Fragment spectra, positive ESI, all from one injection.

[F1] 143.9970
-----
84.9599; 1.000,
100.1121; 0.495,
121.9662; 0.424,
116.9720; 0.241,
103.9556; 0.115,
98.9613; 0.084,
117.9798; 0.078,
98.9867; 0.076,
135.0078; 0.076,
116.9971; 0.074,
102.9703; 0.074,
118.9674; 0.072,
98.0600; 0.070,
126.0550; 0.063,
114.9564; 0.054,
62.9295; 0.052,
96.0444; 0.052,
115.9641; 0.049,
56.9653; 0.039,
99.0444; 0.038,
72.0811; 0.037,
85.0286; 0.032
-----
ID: Likely inorganic or metal-containing ion. Estimated probability 0.80. RT 337 s.

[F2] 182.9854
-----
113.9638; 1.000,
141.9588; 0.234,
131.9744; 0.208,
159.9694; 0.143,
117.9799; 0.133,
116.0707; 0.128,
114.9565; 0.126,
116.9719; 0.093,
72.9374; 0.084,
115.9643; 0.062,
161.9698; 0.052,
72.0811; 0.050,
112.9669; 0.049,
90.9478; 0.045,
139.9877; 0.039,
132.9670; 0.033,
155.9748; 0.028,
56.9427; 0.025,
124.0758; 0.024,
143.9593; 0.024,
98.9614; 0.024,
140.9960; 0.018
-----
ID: Likely inorganic or metal-containing ion. Estimated probability 0.80. RT 360 s.

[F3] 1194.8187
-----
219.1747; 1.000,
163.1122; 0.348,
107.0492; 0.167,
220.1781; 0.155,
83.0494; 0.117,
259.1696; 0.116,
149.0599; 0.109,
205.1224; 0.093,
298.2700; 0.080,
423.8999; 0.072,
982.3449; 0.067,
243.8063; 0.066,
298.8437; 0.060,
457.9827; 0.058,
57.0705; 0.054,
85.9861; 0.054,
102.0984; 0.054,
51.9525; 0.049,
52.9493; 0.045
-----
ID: Likely Antioxidant 1010, CC(C)(C)c1cc(CCC(=O)OCC(COC(=O)CCc2cc(C(C)(C)C)c(O)c(C(C)(C)C)c2)(COC(=O)CCc2cc(C(C)(C)C)c(O)c(C(C)(C)C)c2)COC(=O)CCc2cc(C(C)(C)C)c(O)c(C(C)(C)C)c2)cc(C(C)(C)C)c1O (C73H108O12, [M+NH4]+). Estimated probability 0.70. RT 362 s.
Fragment ions: 259.1696: C17H23O2+; 219.1747: C15H23O+ (*Cc1cc(C(C)(C)C)c(O)c(C(C)(C)C)c1); 205.1224: C13H17O2+; 163.1122: C11H15O+; 149.0599: C9H9O2+; 107.0492: C7H7O+ hydroxybenzyl; 83.0494: C5H7O+; 57.0705: C4H9+ (*C(C)(C)C)
Candidates for C73H108O12 [M+NH4]+, with the chance of each: Antioxidant 1010, CC(C)(C)c1cc(CCC(=O)OCC(COC(=O)CCc2cc(C(C)(C)C)c(O)c(C(C)(C)C)c2)(COC(=O)CCc2cc(C(C)(C)C)c(O)c(C(C)(C)C)c2)COC(=O)CCc2cc(C(C)(C)C)c(O)c(C(C)(C)C)c2)cc(C(C)(C)C)c1O: 0.70; other: 0.30

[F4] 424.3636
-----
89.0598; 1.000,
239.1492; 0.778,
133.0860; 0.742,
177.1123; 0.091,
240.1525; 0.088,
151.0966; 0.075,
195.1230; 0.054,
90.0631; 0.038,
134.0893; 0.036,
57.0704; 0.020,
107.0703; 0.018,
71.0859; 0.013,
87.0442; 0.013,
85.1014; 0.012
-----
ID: Likely Laureth-5, CCCCCCCCCCCCOCCOCCOCCOCCOCCO or a close isomer (C22H46O6, [M+NH4]+). Likely class: Organooxygen compounds. Estimated probability 0.78. RT 344 s.
Fragment ions: 239.1492: C10H23O6+ (C12H27N lost); 195.1230: C8H19O5+; 151.0966: C6H15O4+
Candidates for C22H46O6 [M+NH4]+, with the chance of each: Laureth-5, CCCCCCCCCCCCOCCOCCOCCOCCOCCO: 0.49; CCCCCCCCCCC(C)OCCOCCOCCOCCOCCO: 0.17; CCCCCCCCCC(CC)OCCOCCOCCOCCOCCO: 0.09; CCCCCCCC(CCCC)OCCOCCOCCOCCOCCO: 0.04; other: 0.21

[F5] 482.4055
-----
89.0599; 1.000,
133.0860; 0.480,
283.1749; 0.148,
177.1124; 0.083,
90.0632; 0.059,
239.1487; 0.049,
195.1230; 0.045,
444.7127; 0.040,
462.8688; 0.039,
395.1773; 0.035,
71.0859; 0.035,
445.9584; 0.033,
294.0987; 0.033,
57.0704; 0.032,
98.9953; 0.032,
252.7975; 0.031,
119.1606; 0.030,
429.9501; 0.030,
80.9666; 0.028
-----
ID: C25H56NO7+; most likely C25H52O7 as [M+NH4]+. No structure assigned. Estimated probability 0.90. RT 373 s.
Fragment ions: 283.1749: C12H27O7+ (C13H29N lost); 239.1487: C10H23O6+; 195.1230: C8H19O5+
Candidates for C25H52O7 [M+NH4]+, with the chance of each: CCCCCCCCCCCCCOCCOCCOCCOCCOCCOCCO: 0.28; CCCCCCCCCCCC(C)OCCOCCOCCOCCOCCOCCO (in silico): 0.06; other: 0.66

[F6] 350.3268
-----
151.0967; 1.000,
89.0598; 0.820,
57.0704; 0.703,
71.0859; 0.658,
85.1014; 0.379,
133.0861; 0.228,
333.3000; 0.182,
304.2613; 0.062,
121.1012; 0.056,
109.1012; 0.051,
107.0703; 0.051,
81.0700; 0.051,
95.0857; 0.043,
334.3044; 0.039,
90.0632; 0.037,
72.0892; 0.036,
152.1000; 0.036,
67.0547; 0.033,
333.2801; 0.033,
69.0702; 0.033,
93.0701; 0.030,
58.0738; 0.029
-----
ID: Tentatively 2-[2-(2-tridecoxyethoxy)ethoxy]ethanol, CCCCCCCCCCCCCOCCOCCOCCO or a related isomer (C19H40O4, [M+NH4]+). Estimated probability 0.58. RT 357 s.
Fragment ions: 333.3000: C19H41O4+ (NH3 lost); 151.0967: C6H15O4+ (C13H29N lost); 121.1012: C9H13+; 109.1012: C8H13+; 107.0703: C4H11O3+; 95.0857: C7H11+; 85.1014: C6H13+; 81.0700: C6H9+; 71.0859: C5H11+; 57.0704: C4H9+
Candidates for C19H40O4 [M+NH4]+, with the chance of each: 2-[2-(2-tridecoxyethoxy)ethoxy]ethanol, CCCCCCCCCCCCCOCCOCCOCCO: 0.58; 2-[2-[2-(11-methyldodecoxy)ethoxy]ethoxy]ethanol, CC(C)CCCCCCCCCCOCCOCCOCCO: 0.07; other: 0.35

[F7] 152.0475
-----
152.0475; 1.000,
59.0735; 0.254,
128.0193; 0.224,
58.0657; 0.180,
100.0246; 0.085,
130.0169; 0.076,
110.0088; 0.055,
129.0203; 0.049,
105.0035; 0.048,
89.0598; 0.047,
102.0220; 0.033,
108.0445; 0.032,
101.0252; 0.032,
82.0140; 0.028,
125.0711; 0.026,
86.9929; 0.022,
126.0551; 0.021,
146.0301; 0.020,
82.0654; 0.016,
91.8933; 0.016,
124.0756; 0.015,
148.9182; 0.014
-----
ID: Composition C6H11KNO+; not identified further. Another ion of the same compound would help confirm this. RT 357 s.

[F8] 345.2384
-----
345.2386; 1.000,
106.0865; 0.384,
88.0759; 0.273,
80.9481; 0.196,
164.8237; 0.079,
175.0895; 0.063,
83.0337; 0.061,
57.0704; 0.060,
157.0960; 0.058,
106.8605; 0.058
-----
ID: By mass alone: 106.0865 C4H12NO2+, 88.0759 C4H10NO+, 57.0704 C4H9+. RT 348 s.

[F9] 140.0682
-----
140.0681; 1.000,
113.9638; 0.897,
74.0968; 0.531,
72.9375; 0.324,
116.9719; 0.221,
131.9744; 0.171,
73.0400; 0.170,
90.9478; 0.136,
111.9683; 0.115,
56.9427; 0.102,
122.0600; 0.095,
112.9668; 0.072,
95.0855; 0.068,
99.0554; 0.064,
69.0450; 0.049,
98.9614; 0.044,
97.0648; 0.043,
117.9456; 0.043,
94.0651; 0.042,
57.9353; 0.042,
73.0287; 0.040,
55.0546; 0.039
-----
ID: By mass alone: 99.0554 C4H7N2O+, 73.0400 C2H5N2O+, 69.0450 C3H5N2+. RT 312 s.

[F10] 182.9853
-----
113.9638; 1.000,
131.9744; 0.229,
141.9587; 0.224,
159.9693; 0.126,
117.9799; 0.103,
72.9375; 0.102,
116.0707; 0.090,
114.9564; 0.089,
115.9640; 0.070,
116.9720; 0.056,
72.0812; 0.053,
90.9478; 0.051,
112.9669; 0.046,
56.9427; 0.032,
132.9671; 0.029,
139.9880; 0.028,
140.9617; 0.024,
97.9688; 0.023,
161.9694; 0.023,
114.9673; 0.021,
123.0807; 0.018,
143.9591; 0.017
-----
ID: Likely inorganic or metal-containing ion. Estimated probability 0.80. RT 344 s.

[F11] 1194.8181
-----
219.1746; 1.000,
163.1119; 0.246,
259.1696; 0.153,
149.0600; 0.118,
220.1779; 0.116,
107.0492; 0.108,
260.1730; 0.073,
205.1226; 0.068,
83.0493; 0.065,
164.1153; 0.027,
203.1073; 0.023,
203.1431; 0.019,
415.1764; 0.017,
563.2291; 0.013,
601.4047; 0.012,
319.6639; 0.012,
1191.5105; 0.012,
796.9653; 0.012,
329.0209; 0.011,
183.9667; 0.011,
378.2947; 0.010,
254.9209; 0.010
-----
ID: Likely Antioxidant 1010, CC(C)(C)c1cc(CCC(=O)OCC(COC(=O)CCc2cc(C(C)(C)C)c(O)c(C(C)(C)C)c2)(COC(=O)CCc2cc(C(C)(C)C)c(O)c(C(C)(C)C)c2)COC(=O)CCc2cc(C(C)(C)C)c(O)c(C(C)(C)C)c2)cc(C(C)(C)C)c1O (C73H108O12, [M+NH4]+). Estimated probability 0.73. RT 384 s.
Fragment ions: 259.1696: C17H23O2+; 219.1746: C15H23O+ (*Cc1cc(C(C)(C)C)c(O)c(C(C)(C)C)c1); 205.1226: C13H17O2+; 163.1119: C11H15O+; 149.0600: C9H9O2+; 107.0492: C7H7O+ hydroxybenzyl; 83.0493: C5H7O+
Candidates for C73H108O12 [M+NH4]+, with the chance of each: Antioxidant 1010, CC(C)(C)c1cc(CCC(=O)OCC(COC(=O)CCc2cc(C(C)(C)C)c(O)c(C(C)(C)C)c2)(COC(=O)CCc2cc(C(C)(C)C)c(O)c(C(C)(C)C)c2)COC(=O)CCc2cc(C(C)(C)C)c(O)c(C(C)(C)C)c2)cc(C(C)(C)C)c1O: 0.73; other: 0.27

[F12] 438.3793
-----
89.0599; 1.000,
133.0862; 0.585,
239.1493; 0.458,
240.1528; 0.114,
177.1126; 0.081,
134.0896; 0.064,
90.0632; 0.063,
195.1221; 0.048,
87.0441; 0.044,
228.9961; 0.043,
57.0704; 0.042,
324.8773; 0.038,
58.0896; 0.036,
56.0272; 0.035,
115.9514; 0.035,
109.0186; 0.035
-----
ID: C23H52NO6+; most likely C23H48O6 as [M+NH4]+. No structure assigned. Estimated probability 0.89. RT 380 s.
Fragment ions: 239.1493: C10H23O6+ (C13H29N lost); 195.1221: C8H19O5+; 87.0441: C4H7O2+; 57.0704: C4H9+
Candidates for C23H48O6 [M+NH4]+, with the chance of each: 2-[2-[2-[2-(2-tridecoxyethoxy)ethoxy]ethoxy]ethoxy]ethanol, CCCCCCCCCCCCCOCCOCCOCCOCCOCCO: 0.13; CCCCCCCCCCCC(C)OCCOCCOCCOCCOCCO (in silico): 0.08; CCCCCCCC(CCCCC)OCCOCCOCCOCCOCCO: 0.03; other: 0.76

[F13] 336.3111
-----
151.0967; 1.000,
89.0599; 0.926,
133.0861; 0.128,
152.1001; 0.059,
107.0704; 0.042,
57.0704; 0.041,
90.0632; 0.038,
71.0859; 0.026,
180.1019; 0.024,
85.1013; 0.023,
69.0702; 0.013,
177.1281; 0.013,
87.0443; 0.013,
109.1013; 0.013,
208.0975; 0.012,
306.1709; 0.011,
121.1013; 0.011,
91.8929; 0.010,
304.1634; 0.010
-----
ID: Likely Triethylene Glycol Monododecyl Ether, CCCCCCCCCCCCOCCOCCOCCO or a close isomer (C18H38O4, [M+NH4]+). Likely class: Organooxygen compounds. Estimated probability 0.78. RT 346 s.
Fragment ions: 151.0967: C6H15O4+ (C12H27N lost); 107.0704: C4H11O3+; 57.0704: C4H9+
Candidates for C18H38O4 [M+NH4]+, with the chance of each: Triethylene Glycol Monododecyl Ether, CCCCCCCCCCCCOCCOCCOCCO: 0.78; 2-[2-(2-dodecan-2-yloxyethoxy)ethoxy]ethanol, CCCCCCCCCCC(C)OCCOCCOCCO: 0.05; 2-[2-(2-dodecan-3-yloxyethoxy)ethoxy]ethanol, CCCCCCCCCC(CC)OCCOCCOCCO: 0.04; other: 0.13

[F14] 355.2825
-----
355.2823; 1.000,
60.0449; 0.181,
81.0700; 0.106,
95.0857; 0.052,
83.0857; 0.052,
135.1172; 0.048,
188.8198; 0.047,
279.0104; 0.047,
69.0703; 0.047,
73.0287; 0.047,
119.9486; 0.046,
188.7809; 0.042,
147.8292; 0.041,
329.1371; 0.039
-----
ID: By mass alone: 135.1172 C10H15+, 95.0857 C7H11+, 83.0857 C6H11+, 81.0700 C6H9+, 73.0287 C3H5O2+, 69.0703 C5H9+, 60.0449 C2H6NO+. RT 372 s.

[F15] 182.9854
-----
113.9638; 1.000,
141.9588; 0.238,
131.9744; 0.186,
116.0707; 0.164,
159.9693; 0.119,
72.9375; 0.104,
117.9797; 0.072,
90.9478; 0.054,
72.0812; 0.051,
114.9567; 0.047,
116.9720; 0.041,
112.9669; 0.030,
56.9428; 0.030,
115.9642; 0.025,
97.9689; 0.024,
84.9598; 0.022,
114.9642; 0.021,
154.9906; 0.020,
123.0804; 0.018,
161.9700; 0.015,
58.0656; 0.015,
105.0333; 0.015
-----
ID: Likely inorganic or metal-containing ion. Estimated probability 0.80. RT 317 s.

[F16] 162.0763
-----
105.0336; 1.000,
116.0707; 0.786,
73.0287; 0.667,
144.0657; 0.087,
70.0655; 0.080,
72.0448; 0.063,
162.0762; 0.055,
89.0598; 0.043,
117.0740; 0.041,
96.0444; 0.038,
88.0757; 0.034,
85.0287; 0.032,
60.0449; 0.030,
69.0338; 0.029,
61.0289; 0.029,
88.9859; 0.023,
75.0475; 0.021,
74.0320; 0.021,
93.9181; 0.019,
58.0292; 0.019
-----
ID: Composition C6H12NO4+; not identified further. Estimated probability 1.00. RT 324 s.
Fragment ions: 162.0762: precursor; 144.0657: C6H10NO3+ (H2O lost); 116.0707: C5H10NO2+ (CH2O2 lost); 89.0598: C4H9O2+ (C2H3NO2 lost); 73.0287: C3H5O2+ (C3H7NO2 lost); 72.0448: C3H6NO+ (C3H6O3 lost); 70.0655: C4H8N+ (C2H4O4 lost)

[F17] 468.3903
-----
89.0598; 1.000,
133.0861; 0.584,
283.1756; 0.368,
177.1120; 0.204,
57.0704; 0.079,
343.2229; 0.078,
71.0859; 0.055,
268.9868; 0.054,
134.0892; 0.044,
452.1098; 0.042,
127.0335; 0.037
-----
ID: C24H54NO7+; most likely C24H50O7 as [M+NH4]+. No structure assigned. Estimated probability 0.88. RT 354 s.
Fragment ions: 283.1756: C12H27O7+ (C12H27N lost); 71.0859: C5H11+; 57.0704: C4H9+
Candidates for C24H50O7 [M+NH4]+, with the chance of each: Hexaethylene glycol monododecyl ether, CCCCCCCCCCCCOCCOCCOCCOCCOCCOCCO: 0.15; CCCCCCCCCCC(C)OCCOCCOCCOCCOCCOCCO (in silico): 0.05; CCCCCCCC(CCCC)OCCOCCOCCOCCOCCOCCO: 0.04; other: 0.76

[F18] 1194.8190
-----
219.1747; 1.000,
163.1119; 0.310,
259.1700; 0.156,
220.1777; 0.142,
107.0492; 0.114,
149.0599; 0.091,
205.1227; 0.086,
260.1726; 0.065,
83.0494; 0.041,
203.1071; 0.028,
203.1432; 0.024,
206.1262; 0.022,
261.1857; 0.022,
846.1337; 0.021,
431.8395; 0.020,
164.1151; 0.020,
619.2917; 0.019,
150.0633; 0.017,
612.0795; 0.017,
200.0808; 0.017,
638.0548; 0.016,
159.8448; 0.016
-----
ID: Likely Antioxidant 1010, CC(C)(C)c1cc(CCC(=O)OCC(COC(=O)CCc2cc(C(C)(C)C)c(O)c(C(C)(C)C)c2)(COC(=O)CCc2cc(C(C)(C)C)c(O)c(C(C)(C)C)c2)COC(=O)CCc2cc(C(C)(C)C)c(O)c(C(C)(C)C)c2)cc(C(C)(C)C)c1O (C73H108O12, [M+NH4]+). Estimated probability 0.72. RT 373 s.
Fragment ions: 259.1700: C17H23O2+; 219.1747: C15H23O+ (*Cc1cc(C(C)(C)C)c(O)c(C(C)(C)C)c1); 205.1227: C13H17O2+; 163.1119: C11H15O+; 149.0599: C9H9O2+; 107.0492: C7H7O+ hydroxybenzyl; 83.0494: C5H7O+
Candidates for C73H108O12 [M+NH4]+, with the chance of each: Antioxidant 1010, CC(C)(C)c1cc(CCC(=O)OCC(COC(=O)CCc2cc(C(C)(C)C)c(O)c(C(C)(C)C)c2)(COC(=O)CCc2cc(C(C)(C)C)c(O)c(C(C)(C)C)c2)COC(=O)CCc2cc(C(C)(C)C)c(O)c(C(C)(C)C)c2)cc(C(C)(C)C)c1O: 0.72; other: 0.28

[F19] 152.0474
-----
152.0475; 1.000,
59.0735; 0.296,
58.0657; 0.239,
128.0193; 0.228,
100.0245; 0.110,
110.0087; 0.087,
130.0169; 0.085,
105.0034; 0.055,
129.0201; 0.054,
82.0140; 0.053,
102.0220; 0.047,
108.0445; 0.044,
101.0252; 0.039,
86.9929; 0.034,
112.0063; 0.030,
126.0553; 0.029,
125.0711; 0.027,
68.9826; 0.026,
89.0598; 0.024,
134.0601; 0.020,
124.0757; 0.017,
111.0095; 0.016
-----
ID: Composition C6H11KNO+; not identified further. Another ion of the same compound would help confirm this. RT 327 s.

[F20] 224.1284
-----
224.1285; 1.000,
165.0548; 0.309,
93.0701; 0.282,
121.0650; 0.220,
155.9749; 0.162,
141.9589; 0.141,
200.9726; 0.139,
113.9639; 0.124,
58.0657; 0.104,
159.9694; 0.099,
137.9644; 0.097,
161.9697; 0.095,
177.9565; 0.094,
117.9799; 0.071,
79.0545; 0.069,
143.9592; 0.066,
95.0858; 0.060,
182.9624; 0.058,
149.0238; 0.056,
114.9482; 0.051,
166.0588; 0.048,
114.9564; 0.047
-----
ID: Composition C12H18NO3+; not identified further. RT 359 s.

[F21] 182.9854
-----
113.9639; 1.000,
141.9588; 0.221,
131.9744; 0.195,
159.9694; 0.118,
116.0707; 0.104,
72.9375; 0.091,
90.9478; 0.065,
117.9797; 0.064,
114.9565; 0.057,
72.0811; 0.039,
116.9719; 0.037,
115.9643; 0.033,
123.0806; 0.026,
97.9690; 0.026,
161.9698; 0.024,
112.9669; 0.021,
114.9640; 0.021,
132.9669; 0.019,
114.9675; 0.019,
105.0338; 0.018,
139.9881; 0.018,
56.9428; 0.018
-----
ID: Likely inorganic or metal-containing ion. Estimated probability 0.80. RT 330 s.

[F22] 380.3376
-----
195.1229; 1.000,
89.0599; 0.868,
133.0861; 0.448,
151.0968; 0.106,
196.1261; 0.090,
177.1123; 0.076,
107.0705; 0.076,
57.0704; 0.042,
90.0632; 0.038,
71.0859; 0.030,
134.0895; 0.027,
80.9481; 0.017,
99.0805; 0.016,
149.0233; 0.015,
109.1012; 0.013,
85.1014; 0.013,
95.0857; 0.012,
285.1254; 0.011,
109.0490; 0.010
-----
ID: Tentatively 3,6,9,12-Tetraoxatetracosan-1-ol, CCCCCCCCCCCCOCCOCCOCCOCCO or a related isomer (C20H42O5, [M+NH4]+). Estimated probability 0.69. RT 345 s.
Fragment ions: 195.1229: C8H19O5+ (C12H27N lost); 151.0968: C6H15O4+; 107.0705: C4H11O3+; 57.0704: C4H9+
Candidates for C20H42O5 [M+NH4]+, with the chance of each: 3,6,9,12-Tetraoxatetracosan-1-ol, CCCCCCCCCCCCOCCOCCOCCOCCO: 0.69; 2-[2-[2-(2-dodecan-2-yloxyethoxy)ethoxy]ethoxy]ethanol, CCCCCCCCCCC(C)OCCOCCOCCOCCO: 0.09; 2-[2-[2-(2-dodecan-3-yloxyethoxy)ethoxy]ethoxy]ethanol, CCCCCCCCCC(CC)OCCOCCOCCOCCO: 0.06; other: 0.16

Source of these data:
Organism or sample type: Homo sapiens
MS platform: Q Exactive
Material: human milk
MassIVE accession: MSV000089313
